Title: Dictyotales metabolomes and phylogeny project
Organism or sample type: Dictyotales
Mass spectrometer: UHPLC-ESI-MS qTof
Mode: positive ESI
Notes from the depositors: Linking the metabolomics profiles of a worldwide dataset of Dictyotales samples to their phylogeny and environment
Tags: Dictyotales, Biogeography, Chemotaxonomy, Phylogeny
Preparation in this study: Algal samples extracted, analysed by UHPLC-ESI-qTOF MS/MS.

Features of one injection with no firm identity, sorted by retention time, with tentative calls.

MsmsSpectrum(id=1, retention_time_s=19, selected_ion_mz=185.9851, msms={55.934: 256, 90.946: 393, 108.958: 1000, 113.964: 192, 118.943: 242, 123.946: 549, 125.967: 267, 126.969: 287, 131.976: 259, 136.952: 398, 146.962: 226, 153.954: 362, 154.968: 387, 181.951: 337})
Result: Likely inorganic or metal-containing ion. Confidence 0.65.

MsmsSpectrum(id=2, retention_time_s=50, selected_ion_mz=154.0526, msms={45.058: 88, 56.050: (64, "C3H6N+"), 58.065: (1000, "C3H8N+"), 70.064: (62, "C4H8N+"), 72.081: (202, "C4H10N+"), 109.074: 120, 110.082: 46, 111.094: 37, 154.052: (648, "C4H12NO3S+ precursor")})
Result: Ion C4H12NO3S+, likely [M+H]+ of C4H11NO3S; structure open. A better scan would help confirm this. Confidence 0.90.
Structure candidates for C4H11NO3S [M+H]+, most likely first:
2-(ethylamino)ethanesulfonic acid, CCNCCS(=O)(=O)O: 0.20
2-(Dimethylamino)ethanesulfonic acid, CN(C)CCS(=O)(=O)O: 0.12
not listed: 0.68

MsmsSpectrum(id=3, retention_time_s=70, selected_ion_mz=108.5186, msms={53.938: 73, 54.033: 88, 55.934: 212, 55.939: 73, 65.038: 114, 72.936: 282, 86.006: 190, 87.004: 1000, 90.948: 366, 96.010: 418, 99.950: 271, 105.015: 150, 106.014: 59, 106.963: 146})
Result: Not annotated.

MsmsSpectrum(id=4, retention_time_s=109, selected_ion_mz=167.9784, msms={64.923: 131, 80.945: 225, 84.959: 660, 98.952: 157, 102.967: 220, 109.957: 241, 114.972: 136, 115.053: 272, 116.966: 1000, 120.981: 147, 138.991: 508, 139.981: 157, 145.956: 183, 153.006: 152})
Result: Unassigned.

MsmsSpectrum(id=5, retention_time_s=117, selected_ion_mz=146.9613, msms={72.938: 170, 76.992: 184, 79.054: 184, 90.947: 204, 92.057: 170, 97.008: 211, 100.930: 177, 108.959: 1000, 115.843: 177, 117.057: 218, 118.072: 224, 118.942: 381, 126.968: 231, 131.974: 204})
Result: Unassigned.

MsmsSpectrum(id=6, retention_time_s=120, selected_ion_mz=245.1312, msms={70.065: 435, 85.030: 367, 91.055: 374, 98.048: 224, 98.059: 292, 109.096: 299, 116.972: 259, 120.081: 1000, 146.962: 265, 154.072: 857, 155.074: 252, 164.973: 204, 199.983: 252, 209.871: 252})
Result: Low-mass fragments fit 70.065 C4H8N+. Often a marker: 70.065 (proline immonium); isomers are possible.

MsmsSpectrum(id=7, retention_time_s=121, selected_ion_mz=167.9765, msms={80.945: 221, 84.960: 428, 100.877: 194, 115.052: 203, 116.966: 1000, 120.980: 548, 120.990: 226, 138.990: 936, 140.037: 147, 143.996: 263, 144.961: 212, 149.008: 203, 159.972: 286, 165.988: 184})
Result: Likely inorganic or metal-containing ion. Confidence 0.65.

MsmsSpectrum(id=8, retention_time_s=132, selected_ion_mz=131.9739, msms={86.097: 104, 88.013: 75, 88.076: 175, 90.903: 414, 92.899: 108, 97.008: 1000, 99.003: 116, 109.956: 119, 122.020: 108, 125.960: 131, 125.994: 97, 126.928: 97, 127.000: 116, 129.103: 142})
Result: Not annotated.

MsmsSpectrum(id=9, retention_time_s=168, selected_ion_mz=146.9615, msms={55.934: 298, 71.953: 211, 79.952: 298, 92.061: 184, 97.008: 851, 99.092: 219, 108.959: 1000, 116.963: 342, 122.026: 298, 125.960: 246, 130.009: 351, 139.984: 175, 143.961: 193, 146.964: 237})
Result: Not annotated.

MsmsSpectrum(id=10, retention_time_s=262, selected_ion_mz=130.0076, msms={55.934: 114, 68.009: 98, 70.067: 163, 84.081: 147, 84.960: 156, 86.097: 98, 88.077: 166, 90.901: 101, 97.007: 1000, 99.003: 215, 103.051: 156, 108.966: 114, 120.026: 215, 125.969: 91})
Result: Unknown.

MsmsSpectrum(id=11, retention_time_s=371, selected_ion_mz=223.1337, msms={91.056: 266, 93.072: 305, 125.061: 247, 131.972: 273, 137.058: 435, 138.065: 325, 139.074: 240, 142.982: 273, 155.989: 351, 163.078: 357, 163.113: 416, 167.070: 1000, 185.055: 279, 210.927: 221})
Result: Precursor loses C2H4O2 to 163.113.

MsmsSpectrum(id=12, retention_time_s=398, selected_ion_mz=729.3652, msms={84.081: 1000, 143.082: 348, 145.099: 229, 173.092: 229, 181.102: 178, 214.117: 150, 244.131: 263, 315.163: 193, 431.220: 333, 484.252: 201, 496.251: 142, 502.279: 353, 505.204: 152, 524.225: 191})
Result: Low-mass fragments fit 173.092 C7H13N2O3+, 143.082 C6H11N2O2+, 84.081 C5H10N+. Often a marker: 84.081 (lysine or pipecolate immonium); isomers are possible.

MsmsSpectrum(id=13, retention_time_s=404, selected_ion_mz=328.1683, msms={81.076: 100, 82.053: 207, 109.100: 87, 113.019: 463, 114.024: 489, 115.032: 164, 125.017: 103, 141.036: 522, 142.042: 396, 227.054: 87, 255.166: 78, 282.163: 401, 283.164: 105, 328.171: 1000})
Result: Precursor loses CH2O2 to 282.163.

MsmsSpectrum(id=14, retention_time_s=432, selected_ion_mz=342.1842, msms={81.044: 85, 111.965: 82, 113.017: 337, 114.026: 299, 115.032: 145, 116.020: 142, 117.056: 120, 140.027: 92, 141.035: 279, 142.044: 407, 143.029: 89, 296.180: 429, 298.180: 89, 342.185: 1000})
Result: Precursor loses CH2O2 to 296.180. Low-mass fragments fit 81.044 C4H5N2+. Tentative formulas, best first: C16H28N3O3S+, score 0.14.

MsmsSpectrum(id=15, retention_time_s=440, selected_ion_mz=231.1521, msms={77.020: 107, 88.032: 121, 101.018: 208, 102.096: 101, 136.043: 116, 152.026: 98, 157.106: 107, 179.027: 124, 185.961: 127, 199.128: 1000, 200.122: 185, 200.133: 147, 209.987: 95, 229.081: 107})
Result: Precursor loses CH4O to 199.128.

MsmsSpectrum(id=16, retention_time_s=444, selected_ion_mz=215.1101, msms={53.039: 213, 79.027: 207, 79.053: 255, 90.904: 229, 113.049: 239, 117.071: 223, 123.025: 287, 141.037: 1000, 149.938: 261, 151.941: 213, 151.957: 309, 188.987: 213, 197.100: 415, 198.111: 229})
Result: Precursor loses H2O to 197.100. Low-mass fragments fit 53.039 C4H5+.

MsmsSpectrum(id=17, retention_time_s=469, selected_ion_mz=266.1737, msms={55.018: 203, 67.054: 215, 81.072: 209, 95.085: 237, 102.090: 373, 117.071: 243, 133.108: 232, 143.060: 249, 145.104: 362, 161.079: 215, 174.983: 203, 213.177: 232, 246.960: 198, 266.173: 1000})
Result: Low-mass fragments fit 55.018 C3H3O+.

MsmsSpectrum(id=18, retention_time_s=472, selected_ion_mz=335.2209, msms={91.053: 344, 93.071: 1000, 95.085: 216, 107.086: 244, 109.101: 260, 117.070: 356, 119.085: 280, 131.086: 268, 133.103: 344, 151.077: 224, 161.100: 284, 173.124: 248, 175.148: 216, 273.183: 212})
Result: Ion formula C20H31O4+; adduct and structure open.

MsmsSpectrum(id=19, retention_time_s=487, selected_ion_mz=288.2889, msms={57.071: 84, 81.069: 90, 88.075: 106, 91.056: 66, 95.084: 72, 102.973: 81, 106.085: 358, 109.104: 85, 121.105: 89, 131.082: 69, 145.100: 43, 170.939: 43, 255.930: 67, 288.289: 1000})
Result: Ion formula probably C17H38NO2+.

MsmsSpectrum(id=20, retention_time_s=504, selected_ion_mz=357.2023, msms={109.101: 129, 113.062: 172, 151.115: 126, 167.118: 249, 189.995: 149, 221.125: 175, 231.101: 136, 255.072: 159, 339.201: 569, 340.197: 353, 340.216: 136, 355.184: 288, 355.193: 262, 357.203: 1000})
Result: Ion formula probably C20H30NaO4+. A better scan would help confirm this. Much of the strong signal is not assigned to this ion.

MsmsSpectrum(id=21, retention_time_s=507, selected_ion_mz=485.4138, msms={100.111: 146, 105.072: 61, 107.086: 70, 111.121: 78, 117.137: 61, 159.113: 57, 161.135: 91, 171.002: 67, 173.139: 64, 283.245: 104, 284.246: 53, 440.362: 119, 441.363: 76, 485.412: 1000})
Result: Low-mass fragments fit 173.139 C7H17N4O+, 159.113 C7H15N2O2+, 107.086 C8H11+.

MsmsSpectrum(id=22, retention_time_s=511, selected_ion_mz=177.0537, msms={76.929: 134, 91.055: 182, 105.066: 112, 114.988: 88, 115.054: (99, "C9H7+"), 121.027: 115, 121.063: 83, 136.060: 96, 149.023: (1000, "C8H5O3+"), 150.031: (147, "C8H6O3+•"), 157.935: 94, 157.998: 86, 168.045: 155, 169.953: 88})
Result: Ion formula probably C10H9O3+. A better scan would help confirm this. Confidence 0.83.

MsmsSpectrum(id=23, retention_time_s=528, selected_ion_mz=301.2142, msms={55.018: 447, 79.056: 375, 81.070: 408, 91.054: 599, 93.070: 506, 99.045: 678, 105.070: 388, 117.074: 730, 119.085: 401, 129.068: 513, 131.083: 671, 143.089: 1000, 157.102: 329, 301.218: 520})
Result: Low-mass fragments fit 105.070 C8H9+, 93.070 C7H9+, 91.054 C7H7+, 81.070 C6H9+, 55.018 C3H3O+. Often a marker: 91.054 (benzyl or tropylium); isomers are possible.

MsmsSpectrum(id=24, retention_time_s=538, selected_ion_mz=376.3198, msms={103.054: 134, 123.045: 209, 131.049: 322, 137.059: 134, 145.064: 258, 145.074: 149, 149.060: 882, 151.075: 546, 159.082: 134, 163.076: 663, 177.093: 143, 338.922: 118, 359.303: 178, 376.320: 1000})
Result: Tentative formulas, best first: C24H42NO2+, score 0.62. If right, neutral C24H41NO2, [M+H]+. Assuming C24H42NO2+: fragment formulas: 163.076 C10H11O2+, 151.075 C9H11O2+, 149.060 C9H9O2+, 131.049 C9H7O+, 123.045 C7H7O2+, 103.054 C8H7+. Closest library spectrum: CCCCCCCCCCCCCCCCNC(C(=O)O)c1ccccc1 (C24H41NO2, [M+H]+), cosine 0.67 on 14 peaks; too weak to name it.

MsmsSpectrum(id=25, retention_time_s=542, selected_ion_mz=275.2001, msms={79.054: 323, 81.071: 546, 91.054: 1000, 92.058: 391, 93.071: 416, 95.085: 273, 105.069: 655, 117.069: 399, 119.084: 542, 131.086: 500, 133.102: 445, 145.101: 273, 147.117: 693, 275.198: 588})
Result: Low-mass fragments fit 147.117 C11H15+, 145.101 C11H13+, 133.102 C10H13+, 131.086 C10H11+, 95.085 C7H11+, 93.071 C7H9+, 91.054 C7H7+, 79.054 C6H7+. Often a marker: 91.054 (benzyl or tropylium); isomers are possible.

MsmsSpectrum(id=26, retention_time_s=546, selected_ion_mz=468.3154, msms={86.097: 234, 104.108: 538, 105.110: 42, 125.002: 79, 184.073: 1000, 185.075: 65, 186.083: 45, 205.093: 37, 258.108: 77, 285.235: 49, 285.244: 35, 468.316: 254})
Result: Low-mass fragments fit 104.108 C5H14NO+, 86.097 C5H12N+. Often a marker: 104.108 (choline); isomers are possible.

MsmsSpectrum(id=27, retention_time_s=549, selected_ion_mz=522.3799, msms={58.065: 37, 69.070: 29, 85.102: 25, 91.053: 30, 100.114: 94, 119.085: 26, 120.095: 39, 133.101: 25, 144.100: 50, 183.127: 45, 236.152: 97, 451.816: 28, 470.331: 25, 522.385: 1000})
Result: Low-mass fragments fit 133.101 C10H13+, 69.070 C5H9+, 58.065 C3H8N+.

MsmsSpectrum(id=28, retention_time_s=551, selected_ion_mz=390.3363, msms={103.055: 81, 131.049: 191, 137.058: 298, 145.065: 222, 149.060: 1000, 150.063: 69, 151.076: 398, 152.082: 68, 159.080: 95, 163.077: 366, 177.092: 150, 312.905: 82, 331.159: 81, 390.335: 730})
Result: Low-mass fragments fit 152.082 C7H10N3O+, 151.076 C9H11O2+, 103.055 C8H7+.

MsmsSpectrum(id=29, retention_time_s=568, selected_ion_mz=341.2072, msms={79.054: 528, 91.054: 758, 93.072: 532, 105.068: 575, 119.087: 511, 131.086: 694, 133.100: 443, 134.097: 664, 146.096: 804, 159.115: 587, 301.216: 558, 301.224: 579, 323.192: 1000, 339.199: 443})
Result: Low-mass fragments fit 146.096 C10H12N+, 134.097 C9H12N+, 131.086 C10H11+, 91.054 C7H7+, 79.054 C6H7+. Often a marker: 91.054 (benzyl or tropylium); isomers are possible.
